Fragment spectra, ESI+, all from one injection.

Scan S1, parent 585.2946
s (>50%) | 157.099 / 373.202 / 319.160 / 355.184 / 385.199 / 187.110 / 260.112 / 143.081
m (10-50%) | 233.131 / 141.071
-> Tentatively Ouabain, CC1OC(OC2CC(O)C3(CO)C4C(O)CC5(C)C(C6=CC(=O)OC6)CCC5(O)C4CCC3(O)C2)C(O)C(O)C1O or a related isomer (C29H44O12, [M+H]+). Much of the strong signal is not assigned to this ion. tR 178 s.

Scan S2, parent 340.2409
s (>50%) | 195.103 / 194.096 [C14H12N+] / 239.116 [C15H15N2O+]
m (10-50%) | 196.111 [C14H14N+] / 87.118 [C6H15+] / 135.987 / 143.056 / 221.103 / 193.087 / 209.165 [C12H21N2O+]
-> [M+H]+ of C21H29N3O; best candidate, uncertain: disopyramide, CC(C)N(CCC(C(N)=O)(c1ccccc1)c1ccccn1)C(C)C. Class: Pyridines and derivatives. tR 204 s.
Structure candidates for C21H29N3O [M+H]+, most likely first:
- 61% disopyramide, CC(C)N(CCC(C(N)=O)(c1ccccc1)c1ccccn1)C(C)C
- 12% 4-(dipropylamino)-2-phenyl-2-pyridin-2-ylbutanamide, CCCN(CCC)CCC(C(N)=O)(c1ccccc1)c1ccccn1
- 27% something else

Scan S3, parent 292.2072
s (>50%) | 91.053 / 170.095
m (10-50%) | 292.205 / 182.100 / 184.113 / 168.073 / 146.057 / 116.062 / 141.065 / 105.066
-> Tentative composition C21H26N+. A better scan would help confirm this. Much of the strong signal is not assigned to this ion. tR 210 s.

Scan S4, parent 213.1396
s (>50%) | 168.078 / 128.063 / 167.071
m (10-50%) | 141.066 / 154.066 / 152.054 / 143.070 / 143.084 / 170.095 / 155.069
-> Likely 1-(1-Naphthyl)piperazine, c1ccc2c(N3CCNCC3)cccc2c1 or a close isomer (C14H16N2, [M+H]+). Much of the strong signal is not assigned to this ion. tR 216 s.

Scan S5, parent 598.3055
s (>50%) | 270.157
m (10-50%) | 336.166 / 598.307 [C34H40N5O5+ (precursor)] / 207.089 / 154.118 / 253.131 / 264.143 [C12H18N5O2+] / 286.148 [C11H20N5O4+] / 475.243 / 524.285
-> Likely CCC1(NC(=O)C2CC3c4cccc5[nH]cc(c45)CC3N(C)C2)OC2(O)C3CCCN3C(=O)C(Cc3ccccc3)N2C1=O or a close isomer (C34H39N5O5, [M+H]+). tR 245 s.
Structure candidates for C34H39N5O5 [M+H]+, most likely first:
- 72% CCC1(NC(=O)C2CC3c4cccc5[nH]cc(c45)CC3N(C)C2)OC2(O)C3CCCN3C(=O)C(Cc3ccccc3)N2C1=O
- 28% something else

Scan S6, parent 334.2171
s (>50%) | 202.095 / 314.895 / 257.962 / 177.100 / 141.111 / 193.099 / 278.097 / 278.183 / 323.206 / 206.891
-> Tentative composition C23H28NO+. A better scan would help confirm this. Much of the strong signal is not assigned to this ion. tR 266 s.

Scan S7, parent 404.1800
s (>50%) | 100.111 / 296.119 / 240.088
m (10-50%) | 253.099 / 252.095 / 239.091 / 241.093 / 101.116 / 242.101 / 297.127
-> Tentative composition C26H27ClNO+. Much of the strong signal is not assigned to this ion. tR 306 s.

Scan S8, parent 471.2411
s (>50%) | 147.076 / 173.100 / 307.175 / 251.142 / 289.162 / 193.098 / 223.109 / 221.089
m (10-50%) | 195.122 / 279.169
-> Composition C27H35O7+; not identified further. A better scan would help confirm this. Much of the strong signal is not assigned to this ion. tR 326 s.

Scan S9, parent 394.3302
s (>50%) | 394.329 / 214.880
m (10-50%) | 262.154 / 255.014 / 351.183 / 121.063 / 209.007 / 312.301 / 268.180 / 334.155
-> Tentative composition C22H45NNaO3+. Another ion of the same compound would help confirm this. Much of the strong signal is not assigned to this ion. tR 363 s.

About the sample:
Mass spectrometer: maXis
Run type: standard
Extract: methanol
Dose: 10 µM
Project: NIH Pharmacologically Active Library
